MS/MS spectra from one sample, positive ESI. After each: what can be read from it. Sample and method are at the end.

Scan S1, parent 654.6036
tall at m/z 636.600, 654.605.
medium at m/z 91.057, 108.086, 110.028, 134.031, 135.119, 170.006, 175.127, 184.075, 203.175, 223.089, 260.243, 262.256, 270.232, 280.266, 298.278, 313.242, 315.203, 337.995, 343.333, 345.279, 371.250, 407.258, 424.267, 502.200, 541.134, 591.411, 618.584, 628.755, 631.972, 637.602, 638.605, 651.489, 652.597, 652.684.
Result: Assigned ions: 618.584 C40H76NO3+, 343.333 C25H43+. Best ion formula, uncertain: C40H80NO5+. Eluted at 12.2 min.

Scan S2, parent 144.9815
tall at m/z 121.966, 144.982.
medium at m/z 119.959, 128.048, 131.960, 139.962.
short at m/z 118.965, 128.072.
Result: Reads as inorganic or metal-containing ion. Confidence 0.80. Eluted at 12.4 min.

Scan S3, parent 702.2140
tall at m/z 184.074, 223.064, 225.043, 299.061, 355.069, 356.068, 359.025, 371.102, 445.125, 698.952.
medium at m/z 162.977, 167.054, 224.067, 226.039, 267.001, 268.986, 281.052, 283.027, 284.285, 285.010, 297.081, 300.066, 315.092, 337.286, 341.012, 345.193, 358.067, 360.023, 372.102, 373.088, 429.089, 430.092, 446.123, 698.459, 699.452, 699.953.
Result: Reads as siloxane background ion. Confidence 0.95. Eluted at 12.1 min.

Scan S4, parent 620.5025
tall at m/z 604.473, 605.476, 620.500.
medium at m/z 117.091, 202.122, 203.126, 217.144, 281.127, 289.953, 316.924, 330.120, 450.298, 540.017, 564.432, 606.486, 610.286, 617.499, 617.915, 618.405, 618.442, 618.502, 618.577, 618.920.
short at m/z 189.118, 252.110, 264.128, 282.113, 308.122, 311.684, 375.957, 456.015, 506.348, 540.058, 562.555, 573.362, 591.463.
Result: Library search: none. Ranked ion formulas (unconfirmed): C34H71NO6P+ (51% of fragment height). Eluted at 12.2 min.

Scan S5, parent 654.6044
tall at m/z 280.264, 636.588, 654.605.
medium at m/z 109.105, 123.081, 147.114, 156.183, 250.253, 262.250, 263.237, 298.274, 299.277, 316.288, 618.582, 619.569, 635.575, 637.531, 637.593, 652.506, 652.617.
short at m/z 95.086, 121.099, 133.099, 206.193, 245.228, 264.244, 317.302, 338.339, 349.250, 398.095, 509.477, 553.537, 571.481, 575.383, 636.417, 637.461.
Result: Fragments: 636.588 C40H78NO4+, 298.274 C18H36NO2+, 280.264 C18H34NO+. Tentatively the lipid Cer 40:1;O4 (C40H79NO5, [M+H]+). Confidence 0.59. Eluted at 12.3 min.

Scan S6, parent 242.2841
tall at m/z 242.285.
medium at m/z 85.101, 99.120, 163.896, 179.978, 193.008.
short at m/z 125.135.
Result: Composition C16H36N+; not identified further. Eluted at 12.1 min.

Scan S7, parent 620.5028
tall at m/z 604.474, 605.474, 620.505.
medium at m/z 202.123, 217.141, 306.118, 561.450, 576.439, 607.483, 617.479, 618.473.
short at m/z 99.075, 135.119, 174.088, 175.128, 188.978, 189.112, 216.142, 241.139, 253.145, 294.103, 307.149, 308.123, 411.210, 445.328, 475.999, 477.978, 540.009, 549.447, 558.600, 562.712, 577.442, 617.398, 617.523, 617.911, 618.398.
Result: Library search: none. Ranked ion formulas (unconfirmed): C34H71NO6P+ (64% of fragment height). Eluted at 12.3 min.

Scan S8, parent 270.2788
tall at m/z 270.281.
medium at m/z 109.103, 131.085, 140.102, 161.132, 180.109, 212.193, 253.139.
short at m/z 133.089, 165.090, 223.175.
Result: Best ion formula, uncertain: C17H36NO+. This scan alone may not settle the call. Eluted at 12.3 min.

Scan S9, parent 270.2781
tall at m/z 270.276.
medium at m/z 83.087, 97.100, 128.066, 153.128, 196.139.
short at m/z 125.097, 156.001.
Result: Best ion formula, uncertain: C17H36NO+. This scan alone may not settle the call. Eluted at 12.2 min.

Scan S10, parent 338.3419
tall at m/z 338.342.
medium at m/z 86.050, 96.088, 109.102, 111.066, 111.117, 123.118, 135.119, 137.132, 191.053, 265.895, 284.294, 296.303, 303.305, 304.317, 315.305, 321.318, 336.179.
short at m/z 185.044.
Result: Peaks explained: 303.305 C22H39+, 111.117 C8H15+, 109.102 C8H13+. Ion C22H44NO+, likely [M+H]+ of C22H43NO; structure open. Eluted at 12.1 min.

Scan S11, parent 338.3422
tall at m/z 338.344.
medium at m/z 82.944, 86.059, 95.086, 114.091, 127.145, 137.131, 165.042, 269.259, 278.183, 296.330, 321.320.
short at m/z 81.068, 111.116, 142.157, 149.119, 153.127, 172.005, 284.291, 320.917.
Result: Composition C22H44NO+; not identified further. This scan alone may not settle the call. Eluted at 12.0 min.

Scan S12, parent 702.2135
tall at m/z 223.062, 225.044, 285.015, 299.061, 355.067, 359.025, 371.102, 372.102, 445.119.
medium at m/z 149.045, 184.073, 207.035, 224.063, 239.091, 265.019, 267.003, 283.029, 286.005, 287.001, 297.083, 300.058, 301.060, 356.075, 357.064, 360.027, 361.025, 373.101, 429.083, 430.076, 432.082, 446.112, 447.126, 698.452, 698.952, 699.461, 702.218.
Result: Reads as siloxane background ion. Confidence 0.95. Eluted at 12.2 min.

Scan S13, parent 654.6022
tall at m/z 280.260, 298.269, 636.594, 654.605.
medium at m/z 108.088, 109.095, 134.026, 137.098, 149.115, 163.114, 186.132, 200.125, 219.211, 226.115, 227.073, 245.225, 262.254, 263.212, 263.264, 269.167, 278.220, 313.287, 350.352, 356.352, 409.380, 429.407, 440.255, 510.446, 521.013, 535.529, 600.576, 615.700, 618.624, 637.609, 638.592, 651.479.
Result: Fragments: 636.594 C40H78NO4+, 262.254 C18H32N+. Likely the lipid Cer 40:1;O4 (C40H79NO5, [M+H]+). Eluted at 12.3 min.

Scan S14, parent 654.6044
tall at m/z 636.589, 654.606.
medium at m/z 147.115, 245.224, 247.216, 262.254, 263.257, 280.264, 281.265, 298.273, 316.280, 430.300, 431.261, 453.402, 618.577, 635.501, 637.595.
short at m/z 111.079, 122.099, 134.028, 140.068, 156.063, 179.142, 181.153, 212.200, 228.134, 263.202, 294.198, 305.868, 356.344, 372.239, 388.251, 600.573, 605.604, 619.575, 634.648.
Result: Fragment formulas: 636.589 C40H78NO4+, 618.577 C40H76NO3+, 298.273 C18H36NO2+, 280.264 C18H34NO+, 262.254 C18H32N+, 245.224 C18H29+. Tentatively the lipid Cer 40:1;O4 (C40H79NO5, [M+H]+). Confidence 0.57. Eluted at 12.3 min.

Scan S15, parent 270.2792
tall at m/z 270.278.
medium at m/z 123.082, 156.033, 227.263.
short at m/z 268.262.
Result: Best ion formula, uncertain: C17H36NO+. This scan alone may not settle the call. Eluted at 12.0 min.

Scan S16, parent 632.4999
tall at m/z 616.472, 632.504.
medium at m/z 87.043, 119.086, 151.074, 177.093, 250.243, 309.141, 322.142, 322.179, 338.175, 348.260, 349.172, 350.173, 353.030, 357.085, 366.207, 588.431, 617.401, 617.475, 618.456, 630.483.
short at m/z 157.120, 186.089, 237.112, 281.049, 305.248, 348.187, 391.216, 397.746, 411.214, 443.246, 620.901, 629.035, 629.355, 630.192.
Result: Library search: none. No formula scored well. Eluted at 12.0 min.

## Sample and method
Mass spectrometer: maXis
Study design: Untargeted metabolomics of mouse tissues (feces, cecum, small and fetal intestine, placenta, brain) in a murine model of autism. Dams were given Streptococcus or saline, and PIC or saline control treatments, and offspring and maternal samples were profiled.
Run type: blank
Dataset: CalTech murine model autism study
